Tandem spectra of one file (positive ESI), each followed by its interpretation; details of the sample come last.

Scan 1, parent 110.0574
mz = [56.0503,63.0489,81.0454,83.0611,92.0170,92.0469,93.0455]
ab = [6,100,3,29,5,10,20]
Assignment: No confident match or formula. It comes off at 12.1 min.

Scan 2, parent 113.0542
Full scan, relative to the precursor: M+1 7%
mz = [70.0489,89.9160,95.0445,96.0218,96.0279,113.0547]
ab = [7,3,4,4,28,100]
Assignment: Losses from the precursor: NH3 to 96.0279, H2O to 95.0445, HNCO to 70.0489. It comes off at 8.4 min.

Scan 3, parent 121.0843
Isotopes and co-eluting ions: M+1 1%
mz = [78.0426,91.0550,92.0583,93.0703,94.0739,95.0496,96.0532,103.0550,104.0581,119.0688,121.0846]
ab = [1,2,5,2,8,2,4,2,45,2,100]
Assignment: Losses from the precursor: NH3 to 104.0581, HCN to 94.0739. It comes off at 6.8 min.

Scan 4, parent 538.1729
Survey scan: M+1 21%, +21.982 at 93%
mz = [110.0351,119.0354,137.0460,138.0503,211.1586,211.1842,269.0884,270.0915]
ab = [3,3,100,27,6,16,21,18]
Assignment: The ion is C20H25N8O10+. What was isolated is the M+1 isotope of that ion. Confidence 0.95. It comes off at 7.5 min.

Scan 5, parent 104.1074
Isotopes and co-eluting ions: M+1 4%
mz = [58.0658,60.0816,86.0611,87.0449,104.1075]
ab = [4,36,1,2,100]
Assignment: [M]+ of C5H14NO; a weak lead is Choline, C[N+](C)(C)CCO or something close to it. Confidence 0.62. It comes off at 13.9 min.
Candidates for C5H14NO [M]+, with the chance of each: Choline, C[N+](C)(C)CCO (0.47); none of these (0.53)
Assigned peaks: 104.1075 C5H14NO+ precursor; 60.0816 C3H10N+ (loss of C2H4O); 58.0658 C3H8N+ (loss of C2H6O)

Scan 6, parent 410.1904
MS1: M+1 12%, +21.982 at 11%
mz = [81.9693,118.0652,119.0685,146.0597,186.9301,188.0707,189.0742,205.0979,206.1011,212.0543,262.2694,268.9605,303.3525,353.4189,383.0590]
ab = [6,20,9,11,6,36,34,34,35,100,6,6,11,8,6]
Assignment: Best ion formula, uncertain: C22H25N4O4+. What was isolated is the M+1 isotope of that ion. Confidence 0.88. It comes off at 8.2 min.

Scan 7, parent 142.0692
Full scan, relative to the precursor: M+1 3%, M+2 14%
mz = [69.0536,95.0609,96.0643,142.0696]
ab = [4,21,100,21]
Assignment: The ion is C6H9N2O2+. What was isolated is the M+1 isotope of that ion. It comes off at 6.6 min.

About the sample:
Source: Mus musculus
MS platform: Thermo Q Exactive HF hybrid Orbitrap
Study design: Neonatal mice were made hyperglycemic with streptozotocin to model phase I retinopathy of prematurity, and retinas at postnatal day 10 were compared with vehicle-injected controls. The study asks how hyperglycemia changes retinal amino acid and metabolite profiles.
Health: hyperglycemia-associated retinopathy (phase I ROP model)
Material: Retina
Strain: C57BL/6J
Method: HILIC; SeQuant ZIC-pHILIC (150 x 2.1mm, 5um)
Time: postnatal day 10
Extract: 80% methanol
Treatment: streptozotocin 50 mg/kg/day i.p. P1-P9
Title: Postnatal hyperglycemia alters amino acid profile in retinas
